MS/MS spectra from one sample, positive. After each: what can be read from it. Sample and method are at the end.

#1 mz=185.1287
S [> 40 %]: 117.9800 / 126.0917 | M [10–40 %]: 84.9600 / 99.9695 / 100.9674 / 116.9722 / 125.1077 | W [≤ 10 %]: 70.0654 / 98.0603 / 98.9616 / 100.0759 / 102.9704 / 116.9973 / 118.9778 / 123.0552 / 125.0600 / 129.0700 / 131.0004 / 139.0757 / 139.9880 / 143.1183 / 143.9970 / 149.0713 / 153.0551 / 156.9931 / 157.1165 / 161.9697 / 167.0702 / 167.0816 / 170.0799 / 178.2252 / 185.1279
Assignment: C9H17N2O2+; most likely C9H16N2O2 as [M+H]+. No structure assigned. Energy setting: 25.

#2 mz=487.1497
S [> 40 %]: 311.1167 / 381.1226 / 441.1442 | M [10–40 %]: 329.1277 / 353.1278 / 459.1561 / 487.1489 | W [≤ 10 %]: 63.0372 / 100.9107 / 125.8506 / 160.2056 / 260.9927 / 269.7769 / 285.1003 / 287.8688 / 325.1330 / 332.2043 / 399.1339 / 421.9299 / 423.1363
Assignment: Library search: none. Tentative formulas, best first: C19H27N4O9S+ 0.42. Neutral losses: CO to 459.1561, CH2O2 to 441.1442, C6H8O6 to 311.1167. Energy setting: 15.

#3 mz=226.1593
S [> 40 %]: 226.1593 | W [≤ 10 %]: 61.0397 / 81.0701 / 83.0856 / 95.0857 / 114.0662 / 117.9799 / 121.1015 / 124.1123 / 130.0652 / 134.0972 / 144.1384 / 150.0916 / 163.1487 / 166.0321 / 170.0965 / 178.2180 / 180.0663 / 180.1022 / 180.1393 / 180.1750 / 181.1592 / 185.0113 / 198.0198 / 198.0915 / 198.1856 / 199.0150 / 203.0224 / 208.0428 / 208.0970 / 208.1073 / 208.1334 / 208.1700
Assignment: Tentative composition C16H20N+. Possibly formed in the source. Energy setting: 20.

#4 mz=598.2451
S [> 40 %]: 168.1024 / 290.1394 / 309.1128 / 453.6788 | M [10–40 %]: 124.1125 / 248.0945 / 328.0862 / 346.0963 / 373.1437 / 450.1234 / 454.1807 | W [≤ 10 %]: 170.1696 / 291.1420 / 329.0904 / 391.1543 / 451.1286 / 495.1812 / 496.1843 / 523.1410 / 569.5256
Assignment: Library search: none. Formula: undetermined. Small ions: 168.1024 C9H14NO2+, 124.1125 C8H14N+. Energy setting: 25.

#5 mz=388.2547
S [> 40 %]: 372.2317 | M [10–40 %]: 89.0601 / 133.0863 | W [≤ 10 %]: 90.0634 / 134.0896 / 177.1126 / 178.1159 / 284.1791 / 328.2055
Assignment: Ion formula C16H38NO9+; adduct and structure open. Energy setting: 15.

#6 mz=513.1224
S [> 40 %]: 337.0902 [C14H18NaO8+ (C6H8O6 lost)] | M [10–40 %]: 199.0221 [C6H8NaO6+] / 513.1227 [precursor] | W [≤ 10 %]: 69.0954 / 117.9090 / 153.8871 / 156.9879 / 166.9417 / 205.2083 / 219.2623 / 242.0813 / 265.2186 / 337.1134 [C13H21O10+ (C7H5NaO4 lost)] / 342.2464 / 373.7105 / 393.2589 / 419.4984
Assignment: Tentative composition C20H26NaO14+. Energy setting: 20.

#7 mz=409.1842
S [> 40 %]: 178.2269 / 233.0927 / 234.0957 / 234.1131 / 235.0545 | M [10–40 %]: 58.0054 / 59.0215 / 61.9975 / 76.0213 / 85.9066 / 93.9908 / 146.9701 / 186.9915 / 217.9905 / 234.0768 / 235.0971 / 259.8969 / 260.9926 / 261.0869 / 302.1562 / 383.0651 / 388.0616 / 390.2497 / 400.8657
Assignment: Tentative composition C16H34KO9+. This ion alone may not settle the call. Some main peaks are unassigned, so the spectrum may be mixed. Energy setting: 20.

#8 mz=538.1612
S [> 40 %]: 241.0724 [C12H9N4O2+] / 404.1025 / 538.1602 [precursor] | M [10–40 %]: 299.0605 [C14H11N4O2S+] / 362.0924 [C15H16N5O4S+ (C7H12O5 lost)] / 409.1175 [C17H21N4O6S+ (C5H7NO3 lost)] | W [≤ 10 %]: 130.0499 [C5H8NO3+] / 212.8437 / 223.1297 [C8H19N2O5+] / 248.1418 / 260.7374 / 275.0602 / 293.8548 / 305.9976 / 312.1205 / 422.3141 / 438.9108 / 440.6747 / 480.3342 / 498.4513 / 506.1891 [C22H28N5O9+ (S lost)] / 520.1482 / 534.6255
Assignment: C22H28N5O9S+; most likely C22H27N5O9S as [M+H]+. No structure assigned. Energy setting: 25.
Ranked candidates for C22H27N5O9S [M+H]+: 16% CC(=O)NC(CSCc1cc2c(cc1C)nc1c(=O)[nH]c(=O)nc-1n2CC(O)C(O)C(O)CO)C(=O)O (in silico) | 3% CC(=O)NC(CSCc1cc2nc3c(=O)[nH]c(=O)nc-3n(CC(O)C(O)C(O)CO)c2cc1C)C(=O)O (in silico) | 81% something else

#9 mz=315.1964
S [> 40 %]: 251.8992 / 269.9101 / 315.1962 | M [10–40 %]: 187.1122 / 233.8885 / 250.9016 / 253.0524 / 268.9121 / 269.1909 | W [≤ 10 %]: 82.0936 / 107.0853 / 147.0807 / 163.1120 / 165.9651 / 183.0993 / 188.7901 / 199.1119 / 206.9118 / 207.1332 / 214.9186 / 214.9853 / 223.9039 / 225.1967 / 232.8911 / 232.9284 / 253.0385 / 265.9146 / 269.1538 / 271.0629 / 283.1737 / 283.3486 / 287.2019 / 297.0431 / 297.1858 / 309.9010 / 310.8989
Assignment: Ion formula C20H27O3+; adduct and structure open. Some main peaks are unassigned, so the spectrum may be mixed. Energy setting: 20.

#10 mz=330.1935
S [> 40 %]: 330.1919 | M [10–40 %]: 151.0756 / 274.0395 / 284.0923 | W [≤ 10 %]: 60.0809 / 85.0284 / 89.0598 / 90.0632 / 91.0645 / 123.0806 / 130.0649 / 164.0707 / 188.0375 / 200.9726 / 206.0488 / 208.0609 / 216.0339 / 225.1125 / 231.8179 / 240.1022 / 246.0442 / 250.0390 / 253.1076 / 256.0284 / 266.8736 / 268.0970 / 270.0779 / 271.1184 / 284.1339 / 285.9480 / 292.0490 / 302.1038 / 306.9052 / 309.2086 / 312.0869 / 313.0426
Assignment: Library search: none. Formula: undetermined. Small ions: 151.0756 C9H11O2+, 130.0649 C9H8N+, 123.0806 C8H11O+, 89.0598 C4H9O2+, 85.0284 C4H5O2+, 60.0809 C3H10N+. Energy setting: 20.

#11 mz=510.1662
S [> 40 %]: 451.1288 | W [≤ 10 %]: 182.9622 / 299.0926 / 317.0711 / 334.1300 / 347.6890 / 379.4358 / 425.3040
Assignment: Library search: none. Tentative formulas, best first: C25H30NNaO7P+ 0.38. Energy setting: 20.

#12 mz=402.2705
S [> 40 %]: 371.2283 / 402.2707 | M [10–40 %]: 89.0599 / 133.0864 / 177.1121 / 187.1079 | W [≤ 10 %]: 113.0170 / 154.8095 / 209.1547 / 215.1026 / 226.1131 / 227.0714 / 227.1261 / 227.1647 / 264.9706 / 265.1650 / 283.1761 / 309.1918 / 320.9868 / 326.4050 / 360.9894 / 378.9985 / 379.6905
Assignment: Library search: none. Formula: undetermined. Neutral losses: CH5N to 371.2283. Small ions: 133.0864 C6H13O3+, 89.0599 C4H9O2+. Energy setting: 15.

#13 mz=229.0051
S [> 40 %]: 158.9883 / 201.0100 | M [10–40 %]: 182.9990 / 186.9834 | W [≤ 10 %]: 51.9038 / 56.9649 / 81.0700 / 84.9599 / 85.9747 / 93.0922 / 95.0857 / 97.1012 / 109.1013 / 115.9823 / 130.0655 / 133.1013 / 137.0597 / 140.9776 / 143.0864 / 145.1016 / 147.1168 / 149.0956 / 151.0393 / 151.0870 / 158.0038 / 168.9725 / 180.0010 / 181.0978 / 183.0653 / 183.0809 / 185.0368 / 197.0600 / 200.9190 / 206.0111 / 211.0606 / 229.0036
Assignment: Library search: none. Formula: undetermined. Neutral losses: CO to 201.0100, CH2O2 to 182.9990. Energy setting: 25.

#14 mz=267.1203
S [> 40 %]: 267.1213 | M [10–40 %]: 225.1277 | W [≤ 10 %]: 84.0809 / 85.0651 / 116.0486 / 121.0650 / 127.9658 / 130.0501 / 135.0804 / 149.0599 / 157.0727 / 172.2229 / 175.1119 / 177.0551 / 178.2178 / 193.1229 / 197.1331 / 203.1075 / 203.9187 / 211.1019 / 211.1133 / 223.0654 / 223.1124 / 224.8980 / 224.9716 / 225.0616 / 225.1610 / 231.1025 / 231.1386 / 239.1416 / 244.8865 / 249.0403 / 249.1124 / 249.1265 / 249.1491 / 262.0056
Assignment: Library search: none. Formula: undetermined. Small ions: 130.0501 C5H8NO3+, 85.0651 C5H9O+, 84.0809 C5H10N+. Energy setting: 20.

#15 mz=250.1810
S [> 40 %]: 58.0654 [C3H8N+ (C12H16O2 lost)] | M [10–40 %]: 226.9272 / 250.1805 [precursor] | W [≤ 10 %]: 57.9360 / 59.9181 / 75.9884 / 89.1084 / 162.9903 / 179.0006 / 181.0013 / 196.9747 / 198.9647 / 204.1018 / 205.0163 / 206.2592 / 207.0161 / 209.0118 / 210.8502 / 221.9849 / 226.9551 / 227.0229 / 227.0590 / 227.9271 / 229.8927 / 232.0761 / 232.0981 / 245.9942
Assignment: Tentatively N,O-Desmethyltramadol, CN(C)CC1CCCCC1(O)c1cccc(O)c1 (C15H23NO2, [M+H]+). This scan alone may not settle the call. Energy setting: 20.
Ranked candidates for C15H23NO2 [M+H]+: 67% N,O-Desmethyltramadol, CN(C)CC1CCCCC1(O)c1cccc(O)c1 | 33% something else

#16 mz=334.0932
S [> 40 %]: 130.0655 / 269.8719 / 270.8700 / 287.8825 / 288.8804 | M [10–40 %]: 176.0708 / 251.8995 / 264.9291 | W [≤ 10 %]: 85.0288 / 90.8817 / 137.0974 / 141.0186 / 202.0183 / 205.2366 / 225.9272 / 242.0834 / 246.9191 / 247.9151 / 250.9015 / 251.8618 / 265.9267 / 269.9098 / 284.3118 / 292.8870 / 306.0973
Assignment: Tentative composition C16H16NO7+. This scan alone may not settle the call. Some main peaks are unassigned, so the spectrum may be mixed. Energy setting: 20.

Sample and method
Study organism: Homo sapiens
Study: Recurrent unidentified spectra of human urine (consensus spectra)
